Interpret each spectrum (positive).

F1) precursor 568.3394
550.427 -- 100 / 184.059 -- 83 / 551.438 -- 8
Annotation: Tentative composition C30H51NO7P+. This scan alone may not settle the call. Much of the strong signal is not assigned to this ion. Retention 388 s.

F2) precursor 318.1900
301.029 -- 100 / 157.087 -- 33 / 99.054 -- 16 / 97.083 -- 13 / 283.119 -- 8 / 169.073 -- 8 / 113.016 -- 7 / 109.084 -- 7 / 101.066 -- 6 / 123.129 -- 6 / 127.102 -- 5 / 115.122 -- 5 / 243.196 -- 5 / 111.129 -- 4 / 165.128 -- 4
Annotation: The ion is C15H28NO6+. This scan alone may not settle the call. Retention 391 s.

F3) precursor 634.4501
133.086 -- 100 "C6H13O3+" / 291.232 -- 92 "C19H31O2+" / 247.206 -- 61 "C17H27O+" / 165.091 -- 31 "C10H13O2+" / 177.112 -- 24 "C8H17O4+" / 121.065 -- 24 "C8H9O+" / 147.080 -- 15 "C10H11O+" / 209.117 -- 12 "C12H17O3+" / 149.096 -- 8 "C10H13O+" / 273.221 -- 8 "C19H29O+" / 131.070 -- 7 "C6H11O3+" / 335.258 -- 6 "C21H35O3+" / 191.107 -- 6 "C12H15O2+" / 163.112 -- 5 "C11H15O+" / 193.122 -- 4 "C12H17O2+"
Annotation: Tentatively Nonoxynol-9, CCCCCCCCCc1ccc(OCCOCCOCCOCCOCCOCCOCCOCCOCCO)cc1 (C33H60O10, [M+NH4]+). Class: Phenol ethers. Confidence 0.52. Retention 391 s.
Chance of each structure for C33H60O10 [M+NH4]+: Nonoxynol-9, CCCCCCCCCc1ccc(OCCOCCOCCOCCOCCOCCOCCOCCOCCO)cc1: 0.52; CCC(C)CCC(CC)c1ccc(OCCOCCOCCOCCOCCOCCOCCOCCOCCO)cc1: 0.07; CCC(C)CC(C)(CC)c1ccc(OCCOCCOCCOCCOCCOCCOCCOCCOCCO)cc1: 0.06; CCCCCCC(C)(C)c1ccc(OCCOCCOCCOCCOCCOCCOCCOCCOCCO)cc1: 0.05; something else: 0.30

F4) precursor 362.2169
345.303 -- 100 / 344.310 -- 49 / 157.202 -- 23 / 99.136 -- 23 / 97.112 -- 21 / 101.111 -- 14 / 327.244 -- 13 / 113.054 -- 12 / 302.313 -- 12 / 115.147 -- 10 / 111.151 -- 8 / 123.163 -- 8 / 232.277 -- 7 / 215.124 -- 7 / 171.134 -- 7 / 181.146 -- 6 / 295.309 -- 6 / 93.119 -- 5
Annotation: The ion is C17H32NO7+. This scan alone may not settle the call. Much of the strong signal is not assigned to this ion. Retention 397 s.

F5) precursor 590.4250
531.248 -- 100 / 133.086 -- 50 / 291.232 -- 44 "C19H31O2+" / 104.107 -- 41 / 247.206 -- 27 "C17H27O+" / 165.091 -- 19 "C10H13O2+" / 121.065 -- 14 "C8H9O+" / 177.112 -- 13 / 146.982 -- 9 / 147.080 -- 7 "C10H11O+" / 209.117 -- 7 "C12H17O3+"
Annotation: The ion is C31H60NO9+. Confidence 0.98. Retention 398 s.

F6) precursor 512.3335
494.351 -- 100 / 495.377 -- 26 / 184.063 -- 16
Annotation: The ion is C24H51NO8P+. This scan alone may not settle the call. Much of the strong signal is not assigned to this ion. Retention 403 s.

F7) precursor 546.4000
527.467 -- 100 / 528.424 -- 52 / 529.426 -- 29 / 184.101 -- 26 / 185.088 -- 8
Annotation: Tentative composition C29H56NO8+. This scan alone may not settle the call. Much of the strong signal is not assigned to this ion. Retention 403 s.

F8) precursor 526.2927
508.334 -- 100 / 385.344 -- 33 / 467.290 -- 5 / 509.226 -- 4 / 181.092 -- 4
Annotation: Tentative composition C30H36N7O2+. This scan alone may not settle the call. Retention 406 s.

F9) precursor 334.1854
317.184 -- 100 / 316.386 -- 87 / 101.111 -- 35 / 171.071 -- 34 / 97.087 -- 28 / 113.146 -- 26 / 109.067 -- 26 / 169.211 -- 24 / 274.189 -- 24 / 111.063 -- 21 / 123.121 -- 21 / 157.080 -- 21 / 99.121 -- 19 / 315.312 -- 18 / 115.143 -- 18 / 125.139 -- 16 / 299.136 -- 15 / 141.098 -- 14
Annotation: Tentative composition C15H28NO7+. This scan alone may not settle the call. Retention 407 s.

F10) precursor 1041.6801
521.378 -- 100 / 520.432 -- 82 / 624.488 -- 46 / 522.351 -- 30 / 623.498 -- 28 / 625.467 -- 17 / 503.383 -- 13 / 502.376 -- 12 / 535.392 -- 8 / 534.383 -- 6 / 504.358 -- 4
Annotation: Tentative composition C52H101N2O14P2+. The selected precursor is its M+2 isotope peak. Retention 414 s.

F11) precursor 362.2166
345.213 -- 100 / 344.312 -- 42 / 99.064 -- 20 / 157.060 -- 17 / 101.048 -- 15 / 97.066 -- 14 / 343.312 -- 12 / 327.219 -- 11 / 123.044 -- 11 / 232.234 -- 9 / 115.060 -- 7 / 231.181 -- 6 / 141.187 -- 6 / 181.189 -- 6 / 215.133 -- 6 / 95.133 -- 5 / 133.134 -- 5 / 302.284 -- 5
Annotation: Tentative composition C17H32NO7+. Retention 421 s.

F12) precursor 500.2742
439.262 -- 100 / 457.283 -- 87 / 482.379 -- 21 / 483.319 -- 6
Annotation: The ion is C23H44NNaO7P+. This scan alone may not settle the call. Retention 427 s.

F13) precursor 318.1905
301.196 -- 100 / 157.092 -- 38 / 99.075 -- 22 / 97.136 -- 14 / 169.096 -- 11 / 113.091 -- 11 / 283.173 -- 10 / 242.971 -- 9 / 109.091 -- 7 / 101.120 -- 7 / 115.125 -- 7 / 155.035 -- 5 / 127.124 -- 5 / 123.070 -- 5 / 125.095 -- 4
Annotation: The ion is C15H28NO6+. This scan alone may not settle the call. Much of the strong signal is not assigned to this ion. Retention 428 s.

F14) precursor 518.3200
459.249 -- 100 "C21H41NaO7P+ (loss of C3H9N)" / 146.982 -- 71 "C2H5NaO4P+" / 313.274 -- 43 "C19H37O3+" / 518.322 -- 34 "C24H50NNaO7P+ precursor" / 460.252 -- 17 / 314.277 -- 7
Annotation: A weak lead: LPC 16:0, C24H50NO7P, [M+Na]+. Confidence 0.64. Retention 435 s.

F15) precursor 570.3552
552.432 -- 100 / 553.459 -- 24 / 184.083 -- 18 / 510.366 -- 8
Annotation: The ion is C30H53NO7P+. This scan alone may not settle the call. Much of the strong signal is not assigned to this ion. Retention 441 s.

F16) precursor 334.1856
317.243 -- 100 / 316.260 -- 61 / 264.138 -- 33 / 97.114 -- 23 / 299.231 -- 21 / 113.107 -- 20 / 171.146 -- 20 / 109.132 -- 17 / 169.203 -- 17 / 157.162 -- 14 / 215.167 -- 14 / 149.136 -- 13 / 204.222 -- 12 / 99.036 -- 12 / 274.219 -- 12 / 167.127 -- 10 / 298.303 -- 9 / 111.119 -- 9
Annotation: The ion is C15H28NO7+. This scan alone may not settle the call. Retention 443 s.

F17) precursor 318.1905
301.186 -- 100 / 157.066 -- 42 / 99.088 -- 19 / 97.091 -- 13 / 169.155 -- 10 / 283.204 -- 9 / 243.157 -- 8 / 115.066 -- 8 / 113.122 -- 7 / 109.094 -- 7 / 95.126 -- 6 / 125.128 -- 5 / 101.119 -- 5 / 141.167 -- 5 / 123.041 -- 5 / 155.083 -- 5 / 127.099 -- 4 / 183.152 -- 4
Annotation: The ion is C15H28NO6+. This scan alone may not settle the call. Retention 449 s.

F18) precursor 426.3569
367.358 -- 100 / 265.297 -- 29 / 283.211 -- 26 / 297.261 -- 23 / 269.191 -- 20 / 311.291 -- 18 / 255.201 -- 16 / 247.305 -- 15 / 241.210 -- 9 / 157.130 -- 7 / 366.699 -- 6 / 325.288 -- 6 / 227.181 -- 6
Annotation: Tentative composition C25H48NO4+. Retention 450 s.

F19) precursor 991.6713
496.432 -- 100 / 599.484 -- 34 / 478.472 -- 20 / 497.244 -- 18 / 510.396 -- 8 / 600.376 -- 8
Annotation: The ion is C48H101N2O14P2+. This scan alone may not settle the call. Confidence 0.96. Retention 452 s.

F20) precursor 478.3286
478.329 -- 100 "C24H49NO6P+ precursor" / 419.257 -- 24 "C21H40O6P+ (loss of C3H9N)" / 163.016 -- 10 "C5H8O4P+" / 125.000 -- 6 "C2H6O4P+" / 420.260 -- 5 / 181.026 -- 4 "C5H10O5P+" / 184.074 -- 3 "C5H15NO4P+" / 283.264 -- 1 "C18H35O2+" / 239.237 -- 1 "C16H31O+"
Annotation: Probably LPC O-16:2, C24H48NO6P, as [M+H]+. Confidence 0.74. Retention 452 s.

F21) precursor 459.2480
459.248 -- 100 "C21H41NaO7P+ precursor" / 146.982 -- 25 "C2H5NaO4P+" / 313.274 -- 20 "C19H37O3+" / 415.222 -- 3 "C19H37NaO6P+ (loss of C2H4O)"
Annotation: [M+Na]+ of C21H41O7P; a weak lead is C=COP(=O)(O)OCC(O)COC(=O)CCCCCCCCCCCCCCC or something close to it. Class: Glycerophospholipids. Confidence 0.51. Retention 452 s.
Chance of each structure for C21H41O7P [M+Na]+: C=COP(=O)(O)OCC(O)COC(=O)CCCCCCCCCCCCCCC: 0.25; CCCCCCCCCCCCCCCC(=O)OCC(O)COP1(=O)OCCO1 (in silico): 0.10; something else: 0.65

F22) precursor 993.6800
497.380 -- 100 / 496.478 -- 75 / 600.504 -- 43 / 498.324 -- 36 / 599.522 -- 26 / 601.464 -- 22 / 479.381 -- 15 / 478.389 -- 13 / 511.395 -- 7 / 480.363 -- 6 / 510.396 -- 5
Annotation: Tentative composition C48H101N2O14P2+. The selected precursor is its M+2 isotope peak. Confidence 0.65. Retention 454 s.

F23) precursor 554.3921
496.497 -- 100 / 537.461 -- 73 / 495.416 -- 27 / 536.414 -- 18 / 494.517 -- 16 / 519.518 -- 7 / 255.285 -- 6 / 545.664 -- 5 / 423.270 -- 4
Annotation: Tentative composition C26H57N3O7P+. This scan alone may not settle the call. Retention 463 s.

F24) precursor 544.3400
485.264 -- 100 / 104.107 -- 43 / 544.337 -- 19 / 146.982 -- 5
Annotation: Tentative composition C28H51NO7P+. Retention 467 s.

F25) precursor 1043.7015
522.355 -- 100 / 184.073 -- 97 "C5H15NO4P+" / 104.107 -- 57 "C5H14NO+" / 504.345 -- 19 "C26H51NO6P+" / 523.358 -- 17
Annotation: The ion is C52H105N2O14P2+. Class: Glycerophospholipids. Confidence 0.99. Retention 469 s.

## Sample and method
Acquired on: LTQ Velos ETD
Method: LC-MS/MS lipidomics positive mode
Run type: pooled QC
Study: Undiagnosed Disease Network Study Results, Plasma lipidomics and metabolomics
